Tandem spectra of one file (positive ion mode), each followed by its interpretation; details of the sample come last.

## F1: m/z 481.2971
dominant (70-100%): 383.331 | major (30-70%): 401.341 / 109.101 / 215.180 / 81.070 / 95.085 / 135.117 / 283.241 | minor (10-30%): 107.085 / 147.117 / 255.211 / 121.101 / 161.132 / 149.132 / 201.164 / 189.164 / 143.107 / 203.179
Tentative composition C27H45O5S+. It comes off at 4.8 min.
Annotated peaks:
- 81.070 C6H9+
- 95.085 C7H11+
- 107.085 C8H11+
- 109.101 C8H13+
- 135.117 C10H15+
- 143.107 C8H15O2+
- 147.117 C11H15+
- 149.132 C11H17+
- 161.132 C12H17+
- 189.164 C14H21+
- 201.164 C15H21+
- 203.179 C15H23+
- 215.180 C16H23+
- 255.211 C19H27+
- 283.241 C21H31+ (C6H14O5S lost)
- 383.331 C27H43O+ (H2O4S lost)
- 401.341 C27H45O2+ (SO3 lost)

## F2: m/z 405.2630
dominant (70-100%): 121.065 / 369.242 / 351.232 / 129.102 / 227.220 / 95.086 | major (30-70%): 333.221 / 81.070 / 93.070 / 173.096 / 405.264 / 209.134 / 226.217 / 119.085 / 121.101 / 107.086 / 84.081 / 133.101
Precursor loses 2 H2O to 369.242, 3 H2O to 351.232. By mass alone: 133.101 C10H13+, 129.102 C6H13N2O+, 121.065 C8H9O+, 119.085 C9H11+, 107.086 C8H11+, 95.086 C7H11+, 93.070 C7H9+, 84.081 C5H10N+, 81.070 C6H9+. Often a marker: 84.081 (lysine or pipecolate immonium); isomers are possible. It comes off at 4.7 min.

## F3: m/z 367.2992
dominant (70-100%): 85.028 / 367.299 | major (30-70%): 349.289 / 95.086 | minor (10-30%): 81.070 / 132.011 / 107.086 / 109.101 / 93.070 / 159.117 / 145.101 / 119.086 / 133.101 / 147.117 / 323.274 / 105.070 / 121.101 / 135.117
Ion formula C26H39O+; adduct and structure open. It comes off at 4.8 min.
Annotated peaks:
- 81.070 C6H9+
- 93.070 C7H9+
- 95.086 C7H11+
- 105.070 C8H9+
- 107.086 C8H11+
- 109.101 C8H13+
- 119.086 C9H11+
- 133.101 C10H13+
- 135.117 C10H15+
- 145.101 C11H13+
- 147.117 C11H15+
- 159.117 C12H15+
- 323.274 C24H35+ (C2H4O lost)
- 349.289 C26H37+ (H2O lost)
- 367.299 C26H39O+ precursor

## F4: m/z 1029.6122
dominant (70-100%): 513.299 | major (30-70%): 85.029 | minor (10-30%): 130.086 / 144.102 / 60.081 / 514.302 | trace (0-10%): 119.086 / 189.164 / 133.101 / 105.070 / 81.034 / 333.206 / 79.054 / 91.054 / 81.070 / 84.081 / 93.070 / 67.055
By mass alone: 144.102 C7H14NO2+, 133.101 C10H13+, 130.086 C6H12NO2+, 119.086 C9H11+, 105.070 C8H9+, 85.029 C4H5O2+, 60.081 C3H10N+. Often a marker: 85.029 (the acylcarnitine marker); isomers are possible. It comes off at 4.9 min.

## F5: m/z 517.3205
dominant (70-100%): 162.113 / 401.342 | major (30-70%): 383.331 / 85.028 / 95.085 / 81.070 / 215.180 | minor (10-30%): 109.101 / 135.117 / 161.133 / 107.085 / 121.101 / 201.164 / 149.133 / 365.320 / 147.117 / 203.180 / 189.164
C27H49O7S+; most likely C27H48O7S as [M+H]+. No structure assigned. This scan alone may not settle the call. It comes off at 4.9 min.
Annotated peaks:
- 81.070 C6H9+
- 85.028 C4H5O2+
- 95.085 C7H11+
- 107.085 C8H11+
- 109.101 C8H13+
- 135.117 C10H15+
- 147.117 C11H15+
- 149.133 C11H17+
- 161.133 C12H17+
- 189.164 C14H21+
- 201.164 C15H21+
- 203.180 C15H23+
- 215.180 C16H23+

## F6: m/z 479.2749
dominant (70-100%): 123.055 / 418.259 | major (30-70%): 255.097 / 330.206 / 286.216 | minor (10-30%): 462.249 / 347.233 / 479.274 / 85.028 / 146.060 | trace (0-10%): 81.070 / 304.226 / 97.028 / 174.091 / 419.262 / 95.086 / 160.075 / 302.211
Tentative composition C25H39N2O7+. It comes off at 4.7 min.
Annotated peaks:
- 81.070 C6H9+
- 85.028 C4H5O2+
- 95.086 C7H11+
- 97.028 C5H5O2+
- 123.055 C6H7N2O+
- 146.060 C9H8NO+
- 160.075 C10H10NO+
- 174.091 C11H12NO+
- 255.097 C11H15N2O5+
- 286.216 C19H28NO+ (C6H11NO6 lost)
- 302.211 C19H28NO2+ (C6H11NO5 lost)
- 330.206 C20H28NO3+ (C5H11NO4 lost)
- 347.233 C20H31N2O3+ (C5H8O4 lost)
- 418.259 C24H36NO5+ (CH3NO2 lost)
- 462.249 C25H36NO7+ (NH3 lost)
- 479.274 C25H39N2O7+ precursor

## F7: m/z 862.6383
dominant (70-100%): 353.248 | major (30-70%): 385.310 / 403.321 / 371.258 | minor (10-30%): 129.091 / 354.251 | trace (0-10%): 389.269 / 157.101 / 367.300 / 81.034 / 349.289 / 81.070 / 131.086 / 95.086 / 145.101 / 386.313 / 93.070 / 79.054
By mass alone: 157.101 C12H13+, 145.101 C11H13+, 131.086 C10H11+, 129.091 C7H13O2+, 95.086 C7H11+, 93.070 C7H9+, 81.070 C6H9+, 81.034 C5H5O+, 79.054 C6H7+. It comes off at 4.9 min.

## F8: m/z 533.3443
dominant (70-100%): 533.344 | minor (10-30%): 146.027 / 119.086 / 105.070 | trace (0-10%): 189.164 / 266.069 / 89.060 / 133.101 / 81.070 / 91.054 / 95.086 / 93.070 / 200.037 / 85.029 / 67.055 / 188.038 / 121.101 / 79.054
By mass alone: 133.101 C10H13+, 119.086 C9H11+, 105.070 C8H9+, 95.086 C7H11+, 93.070 C7H9+, 91.054 C7H7+, 89.060 C4H9O2+, 85.029 C4H5O2+, 81.070 C6H9+, 79.054 C6H7+, 67.055 C5H7+. Often a marker: 91.054 (benzyl or tropylium), 89.060 (polyethylene glycol unit); isomers are possible. It comes off at 4.7 min.

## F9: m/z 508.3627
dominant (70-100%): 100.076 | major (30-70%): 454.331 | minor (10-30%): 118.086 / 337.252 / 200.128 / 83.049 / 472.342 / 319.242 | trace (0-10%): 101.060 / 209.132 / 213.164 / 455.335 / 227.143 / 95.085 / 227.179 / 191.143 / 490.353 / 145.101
Likely Val-CA, CC(C)C(NC(=O)CCC(C)C1CCC2C3C(O)CC4CC(O)CCC4(C)C3CC(O)C12C)C(=O)O or a close isomer (C29H49NO6, [M+H]+). It comes off at 4.7 min.
Annotated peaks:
- 83.049 C5H7O+
- 95.085 C7H11+
- 100.076 C5H10NO+
- 101.060 C5H9O2+
- 118.086 C5H12NO2+
- 145.101 C11H13+
- 191.143 C13H19O+
- 200.128 C10H18NO3+
- 209.132 C16H17+
- 213.164 C16H21+
- 227.143 C16H19O+
- 227.179 C17H23+
- 454.331 C29H44NO3+ (3 H2O lost)
- 472.342 C29H46NO4+ (2 H2O lost)
- 490.353 C29H48NO5+ (H2O lost)

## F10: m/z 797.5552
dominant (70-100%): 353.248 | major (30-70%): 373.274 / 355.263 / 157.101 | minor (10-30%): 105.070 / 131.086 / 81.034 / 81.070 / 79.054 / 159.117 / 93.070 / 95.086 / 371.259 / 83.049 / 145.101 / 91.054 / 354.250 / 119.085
By mass alone: 159.117 C12H15+, 157.101 C12H13+, 145.101 C11H13+, 131.086 C10H11+, 119.085 C9H11+, 105.070 C8H9+, 95.086 C7H11+, 93.070 C7H9+, 91.054 C7H7+, 83.049 C5H7O+, 81.070 C6H9+, 81.034 C5H5O+, 79.054 C6H7+. It comes off at 4.9 min.

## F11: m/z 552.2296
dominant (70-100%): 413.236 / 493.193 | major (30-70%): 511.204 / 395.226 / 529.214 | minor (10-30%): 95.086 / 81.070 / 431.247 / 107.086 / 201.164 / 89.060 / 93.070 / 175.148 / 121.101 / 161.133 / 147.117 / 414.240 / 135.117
By mass alone: 161.133 C12H17+, 147.117 C11H15+, 135.117 C10H15+, 107.086 C8H11+, 95.086 C7H11+, 93.070 C7H9+, 89.060 C4H9O2+, 81.070 C6H9+. Often a marker: 89.060 (polyethylene glycol unit); isomers are possible. It comes off at 4.8 min.

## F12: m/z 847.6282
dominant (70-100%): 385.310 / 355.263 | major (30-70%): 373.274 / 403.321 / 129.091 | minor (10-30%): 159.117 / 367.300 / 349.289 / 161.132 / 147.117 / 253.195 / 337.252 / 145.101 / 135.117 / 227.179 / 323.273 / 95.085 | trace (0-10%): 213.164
By mass alone: 161.132 C12H17+, 159.117 C12H15+, 147.117 C11H15+, 145.101 C11H13+, 135.117 C10H15+, 129.091 C7H13O2+, 95.085 C7H11+. It comes off at 4.8 min.

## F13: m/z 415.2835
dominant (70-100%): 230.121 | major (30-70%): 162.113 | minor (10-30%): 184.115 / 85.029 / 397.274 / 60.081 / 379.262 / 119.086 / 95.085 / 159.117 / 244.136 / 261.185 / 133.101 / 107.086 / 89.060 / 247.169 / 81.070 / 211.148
Tentative composition C26H39O4+. It comes off at 4.8 min.
Annotated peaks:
- 81.070 C6H9+
- 85.029 C4H5O2+
- 95.085 C7H11+
- 107.086 C8H11+
- 119.086 C9H11+
- 133.101 C10H13+
- 159.117 C12H15+
- 211.148 C16H19+
- 247.169 C16H23O2+ (C10H16O2 lost)
- 261.185 C17H25O2+ (C9H14O2 lost)
- 379.262 C26H35O2+ (2 H2O lost)
- 397.274 C26H37O3+ (H2O lost)

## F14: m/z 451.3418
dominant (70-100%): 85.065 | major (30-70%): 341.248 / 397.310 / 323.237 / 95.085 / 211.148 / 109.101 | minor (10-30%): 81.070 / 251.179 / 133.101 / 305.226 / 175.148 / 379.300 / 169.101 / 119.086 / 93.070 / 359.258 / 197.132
Ion formula C27H47O5+; adduct and structure open. This scan alone may not settle the call. It comes off at 4.7 min.
Annotated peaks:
- 81.070 C6H9+
- 85.065 C5H9O+
- 93.070 C7H9+
- 95.085 C7H11+
- 109.101 C8H13+
- 119.086 C9H11+
- 133.101 C10H13+
- 169.101 C13H13+
- 175.148 C13H19+
- 197.132 C15H17+
- 211.148 C16H19+
- 379.300 C27H39O+ (H8O4 lost)
- 397.310 C27H41O2+ (3 H2O lost)

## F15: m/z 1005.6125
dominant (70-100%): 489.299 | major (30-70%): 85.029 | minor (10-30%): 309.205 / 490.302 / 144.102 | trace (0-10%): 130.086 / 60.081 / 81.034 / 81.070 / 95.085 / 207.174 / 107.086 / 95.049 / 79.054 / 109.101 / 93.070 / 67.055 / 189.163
By mass alone: 144.102 C7H14NO2+, 130.086 C6H12NO2+, 85.029 C4H5O2+, 60.081 C3H10N+. Often a marker: 85.029 (the acylcarnitine marker); isomers are possible. It comes off at 4.9 min.

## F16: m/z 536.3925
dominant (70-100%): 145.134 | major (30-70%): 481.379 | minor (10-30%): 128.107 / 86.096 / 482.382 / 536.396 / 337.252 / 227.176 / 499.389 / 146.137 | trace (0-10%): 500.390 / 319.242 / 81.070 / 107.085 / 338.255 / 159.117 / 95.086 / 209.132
Tentative composition C31H54NO6+. This scan alone may not settle the call. It comes off at 4.7 min.

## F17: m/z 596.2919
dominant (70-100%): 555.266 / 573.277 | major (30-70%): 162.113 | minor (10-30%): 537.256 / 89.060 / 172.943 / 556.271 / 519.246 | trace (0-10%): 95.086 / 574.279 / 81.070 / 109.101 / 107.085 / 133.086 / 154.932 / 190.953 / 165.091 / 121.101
By mass alone: 162.113 C7H16NO3+, 133.086 C6H13O3+, 109.101 C8H13+, 107.085 C8H11+, 95.086 C7H11+, 89.060 C4H9O2+, 81.070 C6H9+. Often a marker: 89.060 (polyethylene glycol unit); isomers are possible. It comes off at 4.8 min.

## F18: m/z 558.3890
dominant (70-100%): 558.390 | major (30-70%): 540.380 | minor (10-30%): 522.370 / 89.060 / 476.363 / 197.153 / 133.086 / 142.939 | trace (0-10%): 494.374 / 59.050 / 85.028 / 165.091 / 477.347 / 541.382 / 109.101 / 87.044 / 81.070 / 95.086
Tentative composition C32H52N3O5+. This scan alone may not settle the call. It comes off at 4.8 min.
Annotated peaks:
- 59.050 C3H7O+
- 81.070 C6H9+
- 85.028 C4H5O2+
- 87.044 C4H7O2+
- 95.086 C7H11+
- 109.101 C8H13+
- 165.091 C10H13O2+
- 197.153 C12H21O2+
- 476.363 C31H46N3O+ (CH6O4 lost)
- 477.347 C31H45N2O2+ (CH7NO3 lost)
- 494.374 C31H48N3O2+ (CH2O2 + H2O lost)
- 522.370 C32H48N3O3+ (2 H2O lost)
- 540.380 C32H50N3O4+ (H2O lost)
- 558.390 C32H52N3O5+ precursor

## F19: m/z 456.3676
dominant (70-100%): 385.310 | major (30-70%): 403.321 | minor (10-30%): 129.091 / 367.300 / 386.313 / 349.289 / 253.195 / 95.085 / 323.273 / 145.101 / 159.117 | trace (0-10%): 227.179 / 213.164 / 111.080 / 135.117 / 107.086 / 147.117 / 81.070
[M+NH4]+ of C26H46O5; a weak lead is CC(O)C(O)CCC(C)C1CCC2C3C(O)CC4CC(O)CCC4(C)C3CC(O)C12C or something close to it. Class: Steroids and steroid derivatives. It comes off at 4.8 min.
Structure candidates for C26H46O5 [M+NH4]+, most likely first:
- CC(O)C(O)CCC(C)C1CCC2C3C(O)CC4CC(O)CCC4(C)C3CC(O)C12C 0.22
- CC(CCC(O)CCO)C1CCC2C3C(O)CC4CC(O)CCC4(C)C3CC(O)C12C 0.13
- something else 0.65
Annotated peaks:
- 81.070 C6H9+
- 95.085 C7H11+
- 107.086 C8H11+
- 111.080 C7H11O+
- 129.091 C7H13O2+
- 135.117 C10H15+
- 145.101 C11H13+
- 147.117 C11H15+
- 159.117 C12H15+
- 213.164 C16H21+
- 227.179 C17H23+
- 323.273 C24H35+ (C2H15NO5 lost)
- 367.300 C26H39O+ (H11NO4 lost)
- 385.310 C26H41O2+ (H9NO3 lost)
- 403.321 C26H43O3+ (2 H2O + NH3 lost)

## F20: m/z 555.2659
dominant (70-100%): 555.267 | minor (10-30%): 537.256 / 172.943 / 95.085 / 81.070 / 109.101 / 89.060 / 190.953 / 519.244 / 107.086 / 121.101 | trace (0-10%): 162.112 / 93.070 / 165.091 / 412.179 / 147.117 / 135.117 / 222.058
Precursor loses H2O to 537.256, 2 H2O to 519.244. By mass alone: 165.091 C10H13O2+, 162.112 C7H16NO3+, 147.117 C11H15+, 135.117 C10H15+, 109.101 C8H13+, 107.086 C8H11+, 95.085 C7H11+, 93.070 C7H9+, 89.060 C4H9O2+, 81.070 C6H9+. Often a marker: 89.060 (polyethylene glycol unit); isomers are possible. It comes off at 4.8 min.

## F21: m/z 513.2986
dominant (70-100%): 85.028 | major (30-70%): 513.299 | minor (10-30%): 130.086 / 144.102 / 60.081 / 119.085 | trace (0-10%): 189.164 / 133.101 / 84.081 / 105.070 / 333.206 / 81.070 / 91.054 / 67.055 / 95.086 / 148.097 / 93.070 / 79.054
Ranked ion formulas (unconfirmed): C26H45N2O6S+ (score 0.61, explains 100%). If C26H45N2O6S+: fragment formulas: 333.206 C20H29O4+, 189.164 C14H21+, 148.097 C6H14NO3+, 144.102 C7H14NO2+, 133.101 C10H13+, 130.086 C6H12NO2+, 119.085 C9H11+, 105.070 C8H9+, 95.086 C7H11+, 93.070 C7H9+, 91.054 C7H7+, 85.028 C4H5O2+, 84.081 C5H10N+, 81.070 C6H9+, 79.054 C6H7+, 67.055 C5H7+, 60.081 C3H10N+. It comes off at 4.8 min.

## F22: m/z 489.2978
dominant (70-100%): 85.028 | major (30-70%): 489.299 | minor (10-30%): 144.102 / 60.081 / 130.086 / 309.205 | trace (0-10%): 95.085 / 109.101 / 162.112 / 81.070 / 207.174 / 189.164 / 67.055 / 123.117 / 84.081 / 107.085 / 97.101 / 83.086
By mass alone: 162.112 C7H16NO3+, 144.102 C7H14NO2+, 130.086 C6H12NO2+, 109.101 C8H13+, 95.085 C7H11+, 85.028 C4H5O2+, 81.070 C6H9+, 60.081 C3H10N+. Often a marker: 85.028 (the acylcarnitine marker); isomers are possible. It comes off at 4.7 min.

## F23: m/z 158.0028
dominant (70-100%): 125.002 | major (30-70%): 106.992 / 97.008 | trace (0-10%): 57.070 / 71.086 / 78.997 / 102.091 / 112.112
Unassigned. It comes off at 4.8 min.

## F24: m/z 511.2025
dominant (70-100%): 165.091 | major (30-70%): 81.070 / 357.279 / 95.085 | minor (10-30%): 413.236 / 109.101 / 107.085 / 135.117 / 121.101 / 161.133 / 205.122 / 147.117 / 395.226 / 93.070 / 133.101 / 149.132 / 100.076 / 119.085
By mass alone: 161.133 C12H17+, 149.132 C11H17+, 147.117 C11H15+, 135.117 C10H15+, 133.101 C10H13+, 119.085 C9H11+, 109.101 C8H13+, 107.085 C8H11+, 100.076 C5H10NO+, 95.085 C7H11+, 93.070 C7H9+, 81.070 C6H9+. It comes off at 4.7 min.

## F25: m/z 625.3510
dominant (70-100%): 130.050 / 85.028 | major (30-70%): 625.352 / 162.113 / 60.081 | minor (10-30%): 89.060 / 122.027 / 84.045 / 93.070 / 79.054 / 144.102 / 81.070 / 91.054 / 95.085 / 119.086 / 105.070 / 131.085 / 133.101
Ranked ion formulas (unconfirmed): C32H53N2O8S+ (score 0.10, explains 100%). By mass alone: 162.113 C7H16NO3+, 144.102 C7H14NO2+, 133.101 C10H13+, 131.085 C10H11+, 130.050 C5H8NO3+, 119.086 C9H11+, 105.070 C8H9+, 95.085 C7H11+, 93.070 C7H9+, 91.054 C7H7+, 89.060 C4H9O2+, 85.028 C4H5O2+, 84.045 C4H6NO+, 81.070 C6H9+, 79.054 C6H7+, 60.081 C3H10N+. Often a marker: 91.054 (benzyl or tropylium), 89.060 (polyethylene glycol unit), 85.028 (the acylcarnitine marker); isomers are possible. It comes off at 4.8 min.

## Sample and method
Species: Homo sapiens
Instrument: Q Exactive
Study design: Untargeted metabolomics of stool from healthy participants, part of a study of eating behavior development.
Material: stool
Extract: ethanol-water (9:1)
Clinical group: healthy
Method: C18 RP-UHPLC, Q Exactive, positive mode
Project: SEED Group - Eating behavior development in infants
